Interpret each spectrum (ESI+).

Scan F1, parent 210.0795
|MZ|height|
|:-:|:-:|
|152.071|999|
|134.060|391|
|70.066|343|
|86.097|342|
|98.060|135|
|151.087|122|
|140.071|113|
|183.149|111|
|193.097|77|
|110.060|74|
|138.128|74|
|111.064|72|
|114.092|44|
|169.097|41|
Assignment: Best ion formula, uncertain: C7H16NO4S+. This scan alone may not settle the call. Observed at 2.3 min.

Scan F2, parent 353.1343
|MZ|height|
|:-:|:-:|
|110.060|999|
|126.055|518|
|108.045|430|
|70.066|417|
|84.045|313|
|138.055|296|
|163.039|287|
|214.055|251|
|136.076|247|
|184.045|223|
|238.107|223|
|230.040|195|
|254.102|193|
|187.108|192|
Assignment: Assigned ions: 126.055 C6H8NO2+, 110.060 C6H8NO+, 108.045 C6H6NO+. Best ion formula, uncertain: C16H21N2O7+. Confidence 0.56. Observed at 2.3 min.
Structure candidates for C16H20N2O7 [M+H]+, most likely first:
  CC(=O)NC1C(O)C(O)C(CO)OC1n1c(=O)oc2ccc(C)cc21 19%
  CC(=O)NC1C(Oc2nc3cc(C)ccc3o2)OC(CO)C(O)C1O 4%
  none of these 77%

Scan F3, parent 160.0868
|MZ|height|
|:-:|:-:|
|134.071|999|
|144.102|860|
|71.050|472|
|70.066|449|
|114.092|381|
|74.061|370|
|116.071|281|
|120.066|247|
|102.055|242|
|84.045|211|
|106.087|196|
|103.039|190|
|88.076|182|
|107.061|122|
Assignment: Main product ions: 134.071 C7H8N3+, 107.061 C6H7N2+. Best ion formula, uncertain: C9H10N3+. Much of the strong signal is not assigned to this ion. Observed at 2.5 min.

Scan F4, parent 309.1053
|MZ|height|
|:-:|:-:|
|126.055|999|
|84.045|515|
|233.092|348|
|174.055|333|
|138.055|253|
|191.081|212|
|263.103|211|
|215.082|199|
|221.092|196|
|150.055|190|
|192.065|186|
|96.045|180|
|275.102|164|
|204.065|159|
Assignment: Reads as calcium adduct ion (CaC6H22N4O6Na+). Confidence 0.57. Observed at 2.6 min.

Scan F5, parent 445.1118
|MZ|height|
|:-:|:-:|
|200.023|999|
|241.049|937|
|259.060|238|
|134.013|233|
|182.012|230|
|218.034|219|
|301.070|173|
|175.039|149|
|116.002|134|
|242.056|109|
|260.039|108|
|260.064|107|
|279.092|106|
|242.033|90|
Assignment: Likely metal adduct ion. Confidence 0.57. Observed at 2.7 min.

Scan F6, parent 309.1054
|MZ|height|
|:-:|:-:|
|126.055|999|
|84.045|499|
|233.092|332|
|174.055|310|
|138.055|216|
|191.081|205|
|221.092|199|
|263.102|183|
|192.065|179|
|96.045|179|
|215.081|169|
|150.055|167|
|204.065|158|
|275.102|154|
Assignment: Reads as calcium adduct ion (CaC6H22N4O6Na+). Confidence 0.57. Observed at 2.7 min.

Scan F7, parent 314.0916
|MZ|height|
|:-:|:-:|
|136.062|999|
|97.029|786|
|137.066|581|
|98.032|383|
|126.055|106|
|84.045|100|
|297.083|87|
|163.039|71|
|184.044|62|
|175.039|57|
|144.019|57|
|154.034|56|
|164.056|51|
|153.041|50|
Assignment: Tentatively 5'-Deoxy-5'-(methylsulfinyl)adenosine, C[S+]([O-])CC1OC(n2cnc3c(N)ncnc32)C(O)C1O or a related isomer (C11H15N5O4S, [M+H]+). Confidence 0.70. Observed at 2.7 min.
Structure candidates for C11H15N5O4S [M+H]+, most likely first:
  5'-Deoxy-5'-(methylsulfinyl)adenosine, C[S+]([O-])CC1OC(n2cnc3c(N)ncnc32)C(O)C1O 35%
  none of these 65%

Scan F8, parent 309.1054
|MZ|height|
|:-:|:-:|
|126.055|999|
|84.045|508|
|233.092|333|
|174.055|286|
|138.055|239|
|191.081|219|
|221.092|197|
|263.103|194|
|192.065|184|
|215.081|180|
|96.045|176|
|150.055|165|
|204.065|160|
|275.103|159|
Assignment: Reads as calcium adduct ion (CaC6H22N4O6Na+). Confidence 0.57. Observed at 2.8 min.

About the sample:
Acquired on: Q Exactive
Study design: Streptomyces species, including clavulanic acid producers, were grown on solid media and extracted with methanol (M) or PBS. Extracts were compared by untargeted LC-MS/MS to link metabolites to biosynthetic gene clusters. Runs include overexpression and knockout strains versus wild type, several media, environmental samples, media controls and blanks.
Run details: extract: methanol; run type: medium control; medium: YMS
Study: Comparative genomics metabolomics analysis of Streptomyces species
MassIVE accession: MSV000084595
